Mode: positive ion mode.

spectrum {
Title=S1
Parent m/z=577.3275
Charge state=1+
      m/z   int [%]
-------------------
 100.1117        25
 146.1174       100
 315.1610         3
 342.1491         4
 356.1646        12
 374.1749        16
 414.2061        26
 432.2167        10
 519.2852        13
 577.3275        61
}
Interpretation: C34H45N2O6+; most likely C34H44N2O6 as [M+H]+. No structure assigned. Class: Naphthopyrans. Retention 9.4 min.
Ranked candidates for C34H44N2O6 [M+H]+: 14-(N,N-dimethyl-valyloxy)paspalinine, CC(C)C(C(=O)OC1CC2Cc3c([nH]c4ccccc34)C2(C)C2(C)CCC34OC(C(=O)C=C3C12O)C(C)(C)O4)N(C)C, p=49%; CNC(CC(C)C)C(=O)OC1CC2Cc3c([nH]c4ccccc34)C2(C)C2(C)CCC34OC(C(=O)C=C3C12O)C(C)(C)O4 (in silico), p=4%; something else, p=47%

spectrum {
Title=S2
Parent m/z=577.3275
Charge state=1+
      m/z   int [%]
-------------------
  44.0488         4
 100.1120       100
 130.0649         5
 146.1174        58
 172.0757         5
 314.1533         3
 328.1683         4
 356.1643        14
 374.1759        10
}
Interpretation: [M+H]+ of C34H44N2O6; best candidate, uncertain: 14-(N,N-dimethyl-valyloxy)paspalinine, CC(C)C(C(=O)OC1CC2Cc3c([nH]c4ccccc34)C2(C)C2(C)CCC34OC(C(=O)C=C3C12O)C(C)(C)O4)N(C)C. Retention 9.4 min.
Ranked candidates for C34H44N2O6 [M+H]+: 14-(N,N-dimethyl-valyloxy)paspalinine, CC(C)C(C(=O)OC1CC2Cc3c([nH]c4ccccc34)C2(C)C2(C)CCC34OC(C(=O)C=C3C12O)C(C)(C)O4)N(C)C, p=54%; something else, p=46%

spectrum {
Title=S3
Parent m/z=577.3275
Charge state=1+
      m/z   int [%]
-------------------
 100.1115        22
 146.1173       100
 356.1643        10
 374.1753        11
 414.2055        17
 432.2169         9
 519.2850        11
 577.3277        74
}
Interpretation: C34H45N2O6+; most likely C34H44N2O6 as [M+H]+. No structure assigned. Class: Naphthopyrans. Retention 9.4 min.
Ranked candidates for C34H44N2O6 [M+H]+: 14-(N,N-dimethyl-valyloxy)paspalinine, CC(C)C(C(=O)OC1CC2Cc3c([nH]c4ccccc34)C2(C)C2(C)CCC34OC(C(=O)C=C3C12O)C(C)(C)O4)N(C)C, p=49%; CNC(CC(C)C)C(=O)OC1CC2Cc3c([nH]c4ccccc34)C2(C)C2(C)CCC34OC(C(=O)C=C3C12O)C(C)(C)O4 (in silico), p=4%; something else, p=47%

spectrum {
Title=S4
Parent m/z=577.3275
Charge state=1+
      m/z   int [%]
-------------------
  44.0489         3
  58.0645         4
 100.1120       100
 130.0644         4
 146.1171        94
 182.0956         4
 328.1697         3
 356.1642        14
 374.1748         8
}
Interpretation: [M+H]+ of C34H44N2O6; best candidate, uncertain: 14-(N,N-dimethyl-valyloxy)paspalinine, CC(C)C(C(=O)OC1CC2Cc3c([nH]c4ccccc34)C2(C)C2(C)CCC34OC(C(=O)C=C3C12O)C(C)(C)O4)N(C)C. Retention 9.4 min.
Ranked candidates for C34H44N2O6 [M+H]+: 14-(N,N-dimethyl-valyloxy)paspalinine, CC(C)C(C(=O)OC1CC2Cc3c([nH]c4ccccc34)C2(C)C2(C)CCC34OC(C(=O)C=C3C12O)C(C)(C)O4)N(C)C, p=54%; something else, p=46%

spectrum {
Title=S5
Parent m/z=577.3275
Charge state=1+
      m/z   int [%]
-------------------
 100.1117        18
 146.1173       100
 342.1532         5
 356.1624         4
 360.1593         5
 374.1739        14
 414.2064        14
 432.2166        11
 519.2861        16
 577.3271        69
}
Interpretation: C34H45N2O6+; most likely C34H44N2O6 as [M+H]+. No structure assigned. Class: Naphthopyrans. Retention 9.5 min.
Ranked candidates for C34H44N2O6 [M+H]+: 14-(N,N-dimethyl-valyloxy)paspalinine, CC(C)C(C(=O)OC1CC2Cc3c([nH]c4ccccc34)C2(C)C2(C)CCC34OC(C(=O)C=C3C12O)C(C)(C)O4)N(C)C, p=49%; CNC(CC(C)C)C(=O)OC1CC2Cc3c([nH]c4ccccc34)C2(C)C2(C)CCC34OC(C(=O)C=C3C12O)C(C)(C)O4 (in silico), p=4%; something else, p=47%

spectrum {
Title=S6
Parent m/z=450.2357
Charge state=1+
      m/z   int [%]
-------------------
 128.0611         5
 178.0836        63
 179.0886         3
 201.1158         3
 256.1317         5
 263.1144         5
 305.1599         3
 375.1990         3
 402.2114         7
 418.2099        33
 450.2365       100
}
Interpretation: Mass differences fit CH4O to 418.2099. Tentative composition C24H33N3NaO4+. Retention 9.5 min.

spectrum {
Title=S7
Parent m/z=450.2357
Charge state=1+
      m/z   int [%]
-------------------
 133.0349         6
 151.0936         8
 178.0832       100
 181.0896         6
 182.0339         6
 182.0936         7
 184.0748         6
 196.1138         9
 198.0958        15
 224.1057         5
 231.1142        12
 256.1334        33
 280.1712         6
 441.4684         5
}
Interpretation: Tentative composition C24H33N3NaO4+. Retention 9.5 min.
Ranked candidates for C24H33N3O4 [M+Na]+: Ivaltinostat, CN(C)CCCNC(=O)C(=CCCCCC(=O)NO)COc1cccc2ccccc12, p=10%; something else, p=90%

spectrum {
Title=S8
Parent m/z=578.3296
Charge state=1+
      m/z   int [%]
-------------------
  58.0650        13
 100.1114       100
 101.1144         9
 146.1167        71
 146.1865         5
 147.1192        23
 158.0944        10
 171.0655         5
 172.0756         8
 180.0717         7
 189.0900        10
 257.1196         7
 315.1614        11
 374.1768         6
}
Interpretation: C34H45N2O6+; most likely C34H44N2O6 as [M+H]+. No structure assigned. The selected precursor is its M+1 isotope peak. Retention 9.5 min.

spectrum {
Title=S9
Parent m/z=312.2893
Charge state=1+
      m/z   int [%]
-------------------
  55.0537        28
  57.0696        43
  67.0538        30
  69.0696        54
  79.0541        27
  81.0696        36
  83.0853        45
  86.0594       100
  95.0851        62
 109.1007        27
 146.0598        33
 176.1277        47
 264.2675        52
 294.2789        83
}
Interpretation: Mass differences fit H2O to 294.2789. A weak lead: SPB 19:2;O2, C19H37NO2, [M+H]+. Retention 9.5 min.

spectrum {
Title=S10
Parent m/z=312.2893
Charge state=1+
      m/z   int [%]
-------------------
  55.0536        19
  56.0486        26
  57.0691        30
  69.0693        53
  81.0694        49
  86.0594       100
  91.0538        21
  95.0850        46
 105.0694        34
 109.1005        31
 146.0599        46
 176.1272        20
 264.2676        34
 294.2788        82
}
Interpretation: Mass differences fit H2O to 294.2788. A weak lead: SPB 19:2;O2, C19H37NO2, [M+H]+. Retention 9.6 min.

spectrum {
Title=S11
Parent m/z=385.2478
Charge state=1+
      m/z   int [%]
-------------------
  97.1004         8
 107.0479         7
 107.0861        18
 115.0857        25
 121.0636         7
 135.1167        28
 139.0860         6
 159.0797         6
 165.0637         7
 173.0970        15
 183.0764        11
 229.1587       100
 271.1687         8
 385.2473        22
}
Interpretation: C23H33N2O3+; most likely C23H32N2O3 as [M+H]+. No structure assigned. Retention 9.6 min.

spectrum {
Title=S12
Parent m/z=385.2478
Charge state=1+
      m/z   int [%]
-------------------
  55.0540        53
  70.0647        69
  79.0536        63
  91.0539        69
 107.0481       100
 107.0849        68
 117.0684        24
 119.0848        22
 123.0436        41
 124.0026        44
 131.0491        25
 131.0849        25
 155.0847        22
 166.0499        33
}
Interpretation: Tentative composition C23H33N2O3+. A better scan would help confirm this. Retention 9.6 min.

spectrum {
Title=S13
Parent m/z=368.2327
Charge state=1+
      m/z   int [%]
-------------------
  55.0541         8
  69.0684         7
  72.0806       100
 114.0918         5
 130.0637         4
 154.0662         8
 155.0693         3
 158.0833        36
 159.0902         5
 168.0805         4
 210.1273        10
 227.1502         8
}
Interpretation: C22H30N3O2+; most likely C22H29N3O2 as [M+H]+. No structure assigned. Retention 9.6 min.

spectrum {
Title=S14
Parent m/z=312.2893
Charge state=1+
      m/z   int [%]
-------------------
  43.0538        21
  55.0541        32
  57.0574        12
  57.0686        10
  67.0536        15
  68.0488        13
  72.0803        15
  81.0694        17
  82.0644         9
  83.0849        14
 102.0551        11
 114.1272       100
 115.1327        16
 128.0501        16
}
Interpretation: C19H38NO2+; most likely C19H37NO2 as [M+H]+. No structure assigned. A better scan would help confirm this. Retention 9.6 min.

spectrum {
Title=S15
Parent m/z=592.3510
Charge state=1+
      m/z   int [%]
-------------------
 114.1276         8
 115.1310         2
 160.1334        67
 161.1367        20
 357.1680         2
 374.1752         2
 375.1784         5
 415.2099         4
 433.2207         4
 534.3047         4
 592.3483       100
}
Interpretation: Small ions: 160.1334 C8H18NO2+, 114.1276 C7H16N+. Formula: undetermined. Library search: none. Retention 9.7 min.

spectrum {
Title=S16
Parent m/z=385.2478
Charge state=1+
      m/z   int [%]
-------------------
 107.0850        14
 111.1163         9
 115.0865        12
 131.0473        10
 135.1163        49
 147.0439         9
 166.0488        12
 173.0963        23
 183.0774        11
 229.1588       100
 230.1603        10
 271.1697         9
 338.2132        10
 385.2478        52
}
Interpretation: C23H33N2O3+; most likely C23H32N2O3 as [M+H]+. No structure assigned. Retention 9.8 min.

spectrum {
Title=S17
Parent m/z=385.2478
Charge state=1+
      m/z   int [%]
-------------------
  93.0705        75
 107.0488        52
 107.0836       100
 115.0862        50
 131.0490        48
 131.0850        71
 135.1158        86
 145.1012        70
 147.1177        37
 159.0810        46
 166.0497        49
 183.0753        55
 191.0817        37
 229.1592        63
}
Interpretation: Tentative composition C23H33N2O3+. Retention 9.8 min.

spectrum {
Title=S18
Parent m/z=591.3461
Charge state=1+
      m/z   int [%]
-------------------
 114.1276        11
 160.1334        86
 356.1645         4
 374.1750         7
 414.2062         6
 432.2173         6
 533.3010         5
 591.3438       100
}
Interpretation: Small ions: 160.1334 C8H18NO2+, 114.1276 C7H16N+. Formula: undetermined. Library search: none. Retention 9.8 min.

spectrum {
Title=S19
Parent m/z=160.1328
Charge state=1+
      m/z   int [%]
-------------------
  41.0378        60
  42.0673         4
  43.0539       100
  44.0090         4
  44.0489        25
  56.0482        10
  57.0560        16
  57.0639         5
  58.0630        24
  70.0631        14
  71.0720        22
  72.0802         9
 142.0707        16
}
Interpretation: Composition C8H18NO2+; not identified further. Class: Carboxylic acids and derivatives. A better scan would help confirm this. Retention 9.8 min.

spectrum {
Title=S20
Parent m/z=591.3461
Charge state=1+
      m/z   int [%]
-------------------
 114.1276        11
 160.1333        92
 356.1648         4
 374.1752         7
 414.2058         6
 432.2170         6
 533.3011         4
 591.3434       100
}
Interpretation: Small ions: 160.1333 C8H18NO2+, 114.1276 C7H16N+. Formula: undetermined. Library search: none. Retention 9.8 min.

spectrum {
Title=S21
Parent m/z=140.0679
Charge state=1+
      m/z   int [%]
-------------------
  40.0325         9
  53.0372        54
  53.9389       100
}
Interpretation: Tentative composition C5H11NNaO2+. A better scan would help confirm this. Some main peaks are unassigned, so the spectrum may be mixed. Retention 9.8 min.

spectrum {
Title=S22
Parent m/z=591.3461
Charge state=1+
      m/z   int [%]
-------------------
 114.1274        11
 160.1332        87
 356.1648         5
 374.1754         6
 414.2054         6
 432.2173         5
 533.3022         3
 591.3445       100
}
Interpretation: Small ions: 160.1332 C8H18NO2+, 114.1274 C7H16N+. Formula: undetermined. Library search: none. Retention 9.9 min.

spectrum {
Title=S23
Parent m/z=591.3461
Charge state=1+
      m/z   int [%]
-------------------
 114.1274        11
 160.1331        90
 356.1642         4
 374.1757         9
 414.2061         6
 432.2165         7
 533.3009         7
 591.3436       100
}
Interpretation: Small ions: 160.1331 C8H18NO2+, 114.1274 C7H16N+. Tentative formulas, best first: C32H51N2O6S+ (score 0.10, explains 92%). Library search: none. Retention 9.9 min.

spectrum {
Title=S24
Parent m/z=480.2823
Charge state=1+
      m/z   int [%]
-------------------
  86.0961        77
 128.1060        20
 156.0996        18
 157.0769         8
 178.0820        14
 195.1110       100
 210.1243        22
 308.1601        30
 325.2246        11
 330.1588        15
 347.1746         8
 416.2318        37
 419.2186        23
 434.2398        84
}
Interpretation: Mass differences fit C2H6O to 434.2398. Small ions: 86.0961 C5H12N+. Possible markers: 86.0961 (leucine or isoleucine immonium). Formula: undetermined. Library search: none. Retention 9.9 min.

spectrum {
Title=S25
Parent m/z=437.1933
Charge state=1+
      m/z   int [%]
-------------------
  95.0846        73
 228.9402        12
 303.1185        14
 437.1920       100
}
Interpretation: Tentative composition C24H30NaO6+. Retention 9.9 min.

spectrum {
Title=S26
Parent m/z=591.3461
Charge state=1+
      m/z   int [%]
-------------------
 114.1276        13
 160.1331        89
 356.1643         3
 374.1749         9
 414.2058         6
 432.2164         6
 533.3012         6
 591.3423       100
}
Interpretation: Small ions: 160.1331 C8H18NO2+, 114.1276 C7H16N+. Formula: undetermined. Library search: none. Retention 9.9 min.

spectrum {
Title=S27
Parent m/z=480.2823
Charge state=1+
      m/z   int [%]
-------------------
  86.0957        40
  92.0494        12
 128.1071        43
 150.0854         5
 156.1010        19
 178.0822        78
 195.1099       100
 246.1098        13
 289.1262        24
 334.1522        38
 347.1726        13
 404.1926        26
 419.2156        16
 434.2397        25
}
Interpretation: Mass differences fit C2H6O to 434.2397. Small ions: 128.1071 C7H14NO+, 92.0494 C6H6N+, 86.0957 C5H12N+. Possible markers: 86.0957 (leucine or isoleucine immonium). Formula: undetermined. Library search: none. Retention 9.9 min.

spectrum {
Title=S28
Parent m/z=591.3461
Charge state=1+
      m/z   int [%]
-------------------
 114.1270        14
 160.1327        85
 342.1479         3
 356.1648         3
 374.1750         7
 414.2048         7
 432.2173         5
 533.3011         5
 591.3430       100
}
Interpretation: Small ions: 160.1327 C8H18NO2+, 114.1270 C7H16N+. Formula: undetermined. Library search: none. Retention 9.9 min.

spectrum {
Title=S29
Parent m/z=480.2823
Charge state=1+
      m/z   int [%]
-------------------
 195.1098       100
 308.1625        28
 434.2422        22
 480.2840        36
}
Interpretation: Tentative formulas, best first: C26H39N3NaO4+ (score 0.12, explains 80%). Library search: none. Retention 10.0 min.

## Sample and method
Species: Aspergillus section Flavi
Instrument: Agilent Quadrupole Time-of-Flight LC/MS
Run details: extract: isopropanol:ethyl acetate (1:3) with 1% formic acid; medium: Czapek yeast agar (CYA); material: agar culture plugs; time: 7 days
Study: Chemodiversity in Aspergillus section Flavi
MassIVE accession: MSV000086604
